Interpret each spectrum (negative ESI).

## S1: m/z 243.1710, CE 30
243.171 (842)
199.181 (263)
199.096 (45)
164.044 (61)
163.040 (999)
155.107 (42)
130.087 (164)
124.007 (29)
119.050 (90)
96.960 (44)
Likely formula C12H24N2O3 ([M-H]-, ion C12H23N2O3-). The spectrum may be mixed. Eluted at 3.4 min.

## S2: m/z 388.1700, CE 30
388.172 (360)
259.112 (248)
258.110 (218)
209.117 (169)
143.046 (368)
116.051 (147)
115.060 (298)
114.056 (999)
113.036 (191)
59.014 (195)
[M-H]- of C19H24N4O5; a weak lead is NC(CO)C(=O)NC(Cc1c[nH]c2ccccc12)C(=O)N1CCCC1C(=O)O or something close to it. Likely class: Carboxylic acids and derivatives. The selected precursor is its M+1 isotope peak. Eluted at 3.5 min.

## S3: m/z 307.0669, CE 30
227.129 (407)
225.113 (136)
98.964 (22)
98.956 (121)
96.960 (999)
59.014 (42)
Likely formula C12H18O7S ([M-H]-, ion C12H17O7S-). The selected precursor is its M+2 isotope peak. The spectrum may be mixed. Eluted at 3.5 min.

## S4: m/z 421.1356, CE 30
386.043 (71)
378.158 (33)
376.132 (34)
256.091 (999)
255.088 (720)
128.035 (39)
The ion is C18H21N4O8-. This scan alone may not settle the call. Eluted at 3.4 min.

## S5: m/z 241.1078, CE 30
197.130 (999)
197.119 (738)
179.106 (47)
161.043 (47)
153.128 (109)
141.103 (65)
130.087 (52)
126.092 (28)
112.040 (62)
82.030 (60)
The ion is C12H17O5-. This scan alone may not settle the call. The spectrum may be mixed. Eluted at 3.5 min.

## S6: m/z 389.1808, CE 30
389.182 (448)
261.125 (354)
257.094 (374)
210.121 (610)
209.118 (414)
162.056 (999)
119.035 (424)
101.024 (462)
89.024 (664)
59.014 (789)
Tentative composition C18H29O9-. Some main peaks are unassigned, so the spectrum may be mixed. Eluted at 3.5 min.

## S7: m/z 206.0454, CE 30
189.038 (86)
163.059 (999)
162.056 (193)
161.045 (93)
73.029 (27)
Neutral losses: CO2 to 162.056. Eluted at 3.4 min.

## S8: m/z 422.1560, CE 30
387.161 (59)
294.117 (94)
276.106 (397)
275.103 (187) "C14H15N2O4-"
211.109 (92) "C10H15N2O3-"
165.075 (112)
164.071 (145) "C9H10NO2-"
129.039 (328)
128.035 (999) "C5H6NO3-"
127.051 (113) "C5H7N2O2-"
Likely formula C19H25N3O8 ([M-H]-, ion C19H24N3O8-). Eluted at 3.4 min.
Possible structures for C19H25N3O8 [M-H]- (probability): NC(CCC(=O)NC(CCC(=O)O)C(=O)NC(Cc1ccccc1)C(=O)O)C(=O)O (in silico), p=5%; NC(CCC(=O)NC(Cc1ccccc1)C(=O)O)C(=O)NC(CCC(=O)O)C(=O)O (in silico), p=4%; NC(CCC(=O)O)C(=O)NC(CCC(=O)NC(Cc1ccccc1)C(=O)O)C(=O)O, p=4%; not listed, p=87%

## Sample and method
Organism or sample type: Mus musculus
Instrument: Thermo Orbitrap Exploris 120
Study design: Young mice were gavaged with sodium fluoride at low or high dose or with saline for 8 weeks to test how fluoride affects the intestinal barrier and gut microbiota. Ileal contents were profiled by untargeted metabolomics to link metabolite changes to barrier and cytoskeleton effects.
Time: 8 weeks
Dose: 24 mg/kg
Material: ileal contents
Strain: C57BL/6J
Extract: 80% methanol-water
Treatment: sodium fluoride (gavage)
Dataset: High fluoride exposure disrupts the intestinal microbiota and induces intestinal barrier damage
